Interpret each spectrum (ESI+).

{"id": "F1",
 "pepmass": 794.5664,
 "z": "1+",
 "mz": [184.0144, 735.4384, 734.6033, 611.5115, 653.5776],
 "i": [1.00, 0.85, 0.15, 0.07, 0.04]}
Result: Ion formula probably C45H81NO8P+. Class: Glycerophospholipids. This scan alone may not settle the call. Confidence 0.81. It comes off at 17.8 min.

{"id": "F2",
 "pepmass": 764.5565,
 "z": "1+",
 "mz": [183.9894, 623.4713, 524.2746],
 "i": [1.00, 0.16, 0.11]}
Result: Ion formula probably C44H79NO7P+. It comes off at 18.2 min.

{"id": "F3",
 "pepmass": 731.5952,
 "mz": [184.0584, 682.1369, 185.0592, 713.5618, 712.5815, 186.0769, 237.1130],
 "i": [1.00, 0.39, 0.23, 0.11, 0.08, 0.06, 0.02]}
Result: Ion formula probably C41H82N2O6P+. What was isolated is the M+2 isotope of that ion. It comes off at 18.4 min.

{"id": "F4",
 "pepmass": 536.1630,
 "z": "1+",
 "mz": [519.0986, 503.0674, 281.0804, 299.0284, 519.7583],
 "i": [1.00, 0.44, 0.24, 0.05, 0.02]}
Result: Likely siloxane background ion. This scan alone may not settle the call. Confidence 0.93. It comes off at 18.5 min.

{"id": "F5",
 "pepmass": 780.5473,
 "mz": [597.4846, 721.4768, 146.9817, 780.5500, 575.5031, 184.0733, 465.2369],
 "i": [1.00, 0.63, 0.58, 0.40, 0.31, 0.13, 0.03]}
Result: C42H80NNaO8P+; most likely C42H80NO8P as [M+Na]+. No structure assigned. Class: Glycerophospholipids. Confidence 0.83. It comes off at 18.9 min.
Fragment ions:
  146.9817: C2H5NaO4P+
  721.4768: C39H71NaO8P+ (loss of C3H9N)
  780.5500: C42H80NNaO8P+ (precursor)

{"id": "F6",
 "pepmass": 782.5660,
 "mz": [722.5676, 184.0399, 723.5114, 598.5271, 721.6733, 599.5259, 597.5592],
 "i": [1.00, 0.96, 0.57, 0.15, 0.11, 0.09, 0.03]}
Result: Ion formula probably C44H81NO8P+. It comes off at 18.9 min.

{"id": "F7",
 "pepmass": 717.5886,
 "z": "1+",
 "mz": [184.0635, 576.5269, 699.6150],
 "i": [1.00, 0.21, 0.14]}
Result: Ion formula probably C40H82N2O6P+. It comes off at 19.1 min.

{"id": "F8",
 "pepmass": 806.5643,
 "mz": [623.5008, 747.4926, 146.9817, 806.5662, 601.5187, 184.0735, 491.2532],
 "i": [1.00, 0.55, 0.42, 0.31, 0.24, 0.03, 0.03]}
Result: Likely the lipid PC 36:3 (C44H82NO8P, [M+Na]+). Confidence 0.83. It comes off at 19.3 min.
Fragment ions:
  146.9817: C2H5NaO4P+
  747.4926: C41H73NaO8P+ (loss of C3H9N)
  806.5662: C44H82NNaO8P+ (precursor)

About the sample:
Organism or sample type: Homo sapiens
Study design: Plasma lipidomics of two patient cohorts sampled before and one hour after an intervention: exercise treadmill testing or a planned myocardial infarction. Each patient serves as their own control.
Sample: extract: modified Folch chloroform/methanol; method: LC-MS positive mode, Orbitrap Velos, CSH column; material: plasma
Dataset: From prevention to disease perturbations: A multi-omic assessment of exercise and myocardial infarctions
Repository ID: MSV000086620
